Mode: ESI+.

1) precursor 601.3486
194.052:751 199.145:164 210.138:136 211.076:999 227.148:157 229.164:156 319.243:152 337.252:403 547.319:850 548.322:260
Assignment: Ion formula probably C33H49N2O8+. Likely class: Steroids and steroid derivatives. Retention time: 255 s.
Peak assignments: 547.319: C33H43N2O5+ (loss of 3 H2O); 319.243: C24H31+; 211.076: C14H11O2+; 199.145: C10H19N2O2+

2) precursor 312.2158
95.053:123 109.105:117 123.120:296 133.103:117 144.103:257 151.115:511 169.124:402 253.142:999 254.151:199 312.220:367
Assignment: Ion formula probably C17H30NO4+. A better scan would help confirm this. Retention time: 266 s.

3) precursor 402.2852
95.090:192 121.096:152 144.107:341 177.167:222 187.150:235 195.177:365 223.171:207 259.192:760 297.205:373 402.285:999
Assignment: Likely formula C21H39NO6 ([M+H]+, ion C21H40NO6+). A better scan would help confirm this. Retention time: 269 s.
Peak assignments: 402.285: C21H40NO6+ (precursor); 259.192: C14H27O4+; 223.171: C14H23O2+; 195.177: C13H23O+; 187.150: C14H19+

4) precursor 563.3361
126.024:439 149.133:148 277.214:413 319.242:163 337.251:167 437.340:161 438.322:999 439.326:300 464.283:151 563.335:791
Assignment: Ion formula probably C27H51N2O8S+. A better scan would help confirm this. Retention time: 277 s.
Peak assignments: 563.335: C27H51N2O8S+ (precursor); 464.283: C26H42NO4S+ (loss of CH9NO4); 438.322: C25H44NO5+; 277.214: C13H29N2O4+; 149.133: C11H17+; 126.024: C2H8NO3S+
Candidates for C27H50N2O8S [M+H]+, with the chance of each: C[N+](C)(C)CC(CC(=O)[O-])OC(=O)CCCCCCCC=CCCCCCCCC(=O)NCCS(=O)(=O)O (in silico): 0.11; not listed: 0.89

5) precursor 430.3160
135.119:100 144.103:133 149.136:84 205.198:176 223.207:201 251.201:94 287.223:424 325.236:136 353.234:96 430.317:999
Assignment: Composition C23H44NO6+; not identified further. A better scan would help confirm this. Retention time: 290 s.

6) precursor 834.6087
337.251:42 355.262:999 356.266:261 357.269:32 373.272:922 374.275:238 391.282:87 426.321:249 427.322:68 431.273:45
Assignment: Composition C48H84NO10+; not identified further. Retention time: 298 s.

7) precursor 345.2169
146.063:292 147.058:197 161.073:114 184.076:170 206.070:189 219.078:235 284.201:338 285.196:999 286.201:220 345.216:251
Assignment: Likely formula C20H28N2O3 ([M+H]+, ion C20H29N2O3+). Retention time: 299 s.
Peak assignments: 345.216: C20H29N2O3+ (precursor); 285.196: C18H25N2O+ (loss of C2H4O2); 284.201: C19H26NO+ (loss of CH3NO2); 219.078: C11H11N2O3+; 184.076: C12H10NO+; 161.073: C9H9N2O+

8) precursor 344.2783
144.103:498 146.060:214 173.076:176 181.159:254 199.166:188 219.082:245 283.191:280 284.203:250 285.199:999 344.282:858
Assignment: Composition C19H38NO4+; not identified further. A better scan would help confirm this. Some main peaks are unassigned, so the spectrum may be mixed. Retention time: 301 s.

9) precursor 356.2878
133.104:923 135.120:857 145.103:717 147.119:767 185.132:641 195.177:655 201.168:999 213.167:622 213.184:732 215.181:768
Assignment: By mass alone: 145.103 C11H13+. Formula: undetermined. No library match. Retention time: 305 s.

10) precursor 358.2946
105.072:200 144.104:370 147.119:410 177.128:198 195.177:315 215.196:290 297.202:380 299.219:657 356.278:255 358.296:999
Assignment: Ion formula probably C20H40NO4+. A better scan would help confirm this. Retention time: 306 s.

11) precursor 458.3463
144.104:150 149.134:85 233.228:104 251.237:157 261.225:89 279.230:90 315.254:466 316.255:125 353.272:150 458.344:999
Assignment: By mass alone: 149.134 C11H17+, 144.104 C7H14NO2+. Formula: undetermined. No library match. Retention time: 311 s.

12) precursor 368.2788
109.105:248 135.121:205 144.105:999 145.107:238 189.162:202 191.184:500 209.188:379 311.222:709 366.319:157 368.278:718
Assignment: Ion formula probably C21H38NO4+. Some main peaks are unassigned, so the spectrum may be mixed. Retention time: 314 s.

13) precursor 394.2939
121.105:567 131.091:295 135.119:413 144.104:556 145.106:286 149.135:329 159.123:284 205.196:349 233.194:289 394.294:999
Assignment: Ion formula probably C23H40NO4+. Retention time: 319 s.

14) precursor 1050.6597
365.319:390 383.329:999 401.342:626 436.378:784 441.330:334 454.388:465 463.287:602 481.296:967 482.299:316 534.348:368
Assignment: Likely formula C27H48O7S ([2M+NH4]+, ion C54H100NO14S2+). Likely class: Steroids and steroid derivatives. Another ion of the same compound would help confirm this. Retention time: 321 s.
Peak assignments: 454.388: C27H52NO4+; 436.378: C27H50NO3+; 401.342: C27H45O2+; 365.319: C27H41+

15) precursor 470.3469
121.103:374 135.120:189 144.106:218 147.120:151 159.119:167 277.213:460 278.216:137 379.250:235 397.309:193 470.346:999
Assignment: Ion formula probably C26H48NO6+. Some main peaks are unassigned, so the spectrum may be mixed. Retention time: 325 s.

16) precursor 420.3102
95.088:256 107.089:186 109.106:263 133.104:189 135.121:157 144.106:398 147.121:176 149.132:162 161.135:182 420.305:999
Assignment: By mass alone: 95.088 C7H11+. Formula: undetermined. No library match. Retention time: 327 s.

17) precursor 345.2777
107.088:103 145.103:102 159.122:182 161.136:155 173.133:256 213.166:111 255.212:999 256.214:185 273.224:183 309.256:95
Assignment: Composition C23H37O2+; not identified further. Likely class: Steroids and steroid derivatives. A better scan would help confirm this. Retention time: 332 s.
Peak assignments: 273.224: C19H29O+ (loss of C4H8O); 255.212: C19H27+ (loss of C4H10O2); 213.166: C16H21+; 173.133: C13H17+; 145.103: C11H13+
Candidates for C23H36O2 [M+H]+, with the chance of each: CC(=O)C(C)C1CCC2C3CC=C4CC(O)CCC4(C)C3CCC12C: 0.35; C=C=CC(O)C1CCC2C3CCC4CC(O)CCC4(C)C3CCC12C: 0.04; CC(=O)C(C)C1CCC2C3CCC4C(CCC5(O)CC45)C3CCC12C: 0.04; CC(C1CO1)C1CCC2C3CC=C4CC(O)CCC4(C)C3CCC12C: 0.03; not listed: 0.54

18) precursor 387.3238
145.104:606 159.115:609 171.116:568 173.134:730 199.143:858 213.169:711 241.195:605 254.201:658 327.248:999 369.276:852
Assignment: Ion formula probably C26H43O2+. Some main peaks are unassigned, so the spectrum may be mixed. Retention time: 335 s.

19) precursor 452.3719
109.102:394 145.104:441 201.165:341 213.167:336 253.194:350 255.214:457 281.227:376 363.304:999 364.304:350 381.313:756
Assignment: Composition C27H50NO4+; not identified further. Retention time: 341 s.

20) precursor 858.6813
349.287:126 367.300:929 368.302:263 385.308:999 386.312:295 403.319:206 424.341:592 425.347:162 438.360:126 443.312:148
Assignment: Ion formula probably C52H92NO8+. Another ion of the same compound would help confirm this. Retention time: 345 s.
Peak assignments: 438.360: C26H48NO4+; 425.347: C29H45O2+; 424.341: C25H46NO4+; 403.319: C26H43O3+; 367.300: C26H39O+

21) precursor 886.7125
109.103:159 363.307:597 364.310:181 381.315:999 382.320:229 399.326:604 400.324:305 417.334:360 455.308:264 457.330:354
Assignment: Ion formula probably C54H96NO8+. Likely class: Steroids and steroid derivatives. Another ion of the same compound would help confirm this. Retention time: 349 s.
Peak assignments: 457.330: C29H45O4+; 400.324: C26H42NO2+; 399.326: C27H43O2+; 381.315: C27H41O+; 363.307: C27H39+; 109.103: C8H13+

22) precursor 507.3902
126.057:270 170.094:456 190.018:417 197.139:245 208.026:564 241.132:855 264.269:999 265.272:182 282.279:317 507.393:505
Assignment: [M+H]+ of C28H50N4O4; a weak lead is CCCCCCCCCCCCCCCCCC(=O)NCCC(=O)NC(Cc1cncn1C)C(=O)O or something close to it. Likely class: Carboxylic acids and derivatives. A better scan would help confirm this. Retention time: 354 s.
Peak assignments: 507.393: C28H51N4O4+ (precursor); 282.279: C18H36NO+; 264.269: C18H34N+; 241.132: C10H17N4O3+; 197.139: C9H17N4O+; 170.094: C7H12N3O2+; 126.057: C6H8NO2+
Candidates for C28H50N4O4 [M+H]+, with the chance of each: CCCCCCCCCCCCCCCCCC(=O)NCCC(=O)NC(Cc1cncn1C)C(=O)O: 0.64; not listed: 0.36

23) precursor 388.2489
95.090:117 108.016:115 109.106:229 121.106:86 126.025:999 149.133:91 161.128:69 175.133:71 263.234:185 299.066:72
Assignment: Composition C20H38NO4S+; not identified further. Some main peaks are unassigned, so the spectrum may be mixed. Retention time: 374 s.

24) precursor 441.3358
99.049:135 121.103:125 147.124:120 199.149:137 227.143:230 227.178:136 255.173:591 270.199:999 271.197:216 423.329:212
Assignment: Ion formula probably C29H45O3+. Retention time: 389 s.
Peak assignments: 423.329: C29H43O2+ (loss of H2O); 227.143: C16H19O+; 199.149: C15H19+; 121.103: C9H13+

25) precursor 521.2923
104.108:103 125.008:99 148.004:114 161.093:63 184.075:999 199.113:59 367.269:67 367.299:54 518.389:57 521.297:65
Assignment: By mass alone: 104.108 C5H14NO+. Formula: undetermined. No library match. Retention time: 391 s.

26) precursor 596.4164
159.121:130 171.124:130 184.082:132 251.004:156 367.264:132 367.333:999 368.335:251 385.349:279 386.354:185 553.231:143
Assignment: Ion formula probably C33H58NO8+. A better scan would help confirm this. Retention time: 396 s.

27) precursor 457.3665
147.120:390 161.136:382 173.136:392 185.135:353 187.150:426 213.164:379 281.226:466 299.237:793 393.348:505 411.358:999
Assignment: Composition C30H49O3+; not identified further. A better scan would help confirm this. Retention time: 410 s.

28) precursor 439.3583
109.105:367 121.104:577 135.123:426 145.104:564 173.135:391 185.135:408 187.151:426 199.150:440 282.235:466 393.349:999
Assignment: Composition C30H47O2+; not identified further. Some main peaks are unassigned, so the spectrum may be mixed. Retention time: 411 s.

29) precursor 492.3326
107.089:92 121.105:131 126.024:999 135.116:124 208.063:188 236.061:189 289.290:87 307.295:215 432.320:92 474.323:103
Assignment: Precursor loses H2O to 474.323. Formula: undetermined. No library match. Retention time: 443 s.

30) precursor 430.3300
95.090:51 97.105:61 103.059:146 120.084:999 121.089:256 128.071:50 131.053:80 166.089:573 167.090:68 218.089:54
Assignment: Composition C27H44NO3+; not identified further. A better scan would help confirm this. Some main peaks are unassigned, so the spectrum may be mixed. Retention time: 453 s.

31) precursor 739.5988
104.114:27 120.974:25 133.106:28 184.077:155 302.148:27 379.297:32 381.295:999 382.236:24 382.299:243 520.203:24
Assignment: Ion formula probably C42H84NaO8+. A better scan would help confirm this. Retention time: 461 s.

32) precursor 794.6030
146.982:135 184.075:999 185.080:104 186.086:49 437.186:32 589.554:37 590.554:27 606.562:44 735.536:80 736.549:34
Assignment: Tentatively the lipid PC O-38:5 (C46H84NO7P, [M+H]+). A better scan would help confirm this. Retention time: 466 s.
Peak assignments: 735.536: C43H76O7P+ (loss of C3H9N); 184.075: C5H15NO4P+

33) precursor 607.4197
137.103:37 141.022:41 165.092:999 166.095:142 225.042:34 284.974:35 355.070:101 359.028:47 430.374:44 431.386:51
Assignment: Likely formula C35H58O8 ([M+H]+, ion C35H59O8+). Another ion of the same compound would help confirm this. Retention time: 488 s.
Peak assignments: 165.092: C10H13O2+

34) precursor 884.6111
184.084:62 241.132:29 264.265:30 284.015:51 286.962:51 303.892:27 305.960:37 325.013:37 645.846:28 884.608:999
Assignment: Probably Hex2Cer 34:1;O2, C46H87NO13, as [M+Na]+. Another ion of the same compound would help confirm this. Retention time: 499 s.
Peak assignments: 884.608: C46H87NNaO13+ (precursor); 184.084: C5H14NO6+

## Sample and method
Source given for the study: animalia
Acquired on: maXis
Preparation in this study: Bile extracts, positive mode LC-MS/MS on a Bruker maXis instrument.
Method: positive mode LC-MS/MS, maXis
Material: bile
Data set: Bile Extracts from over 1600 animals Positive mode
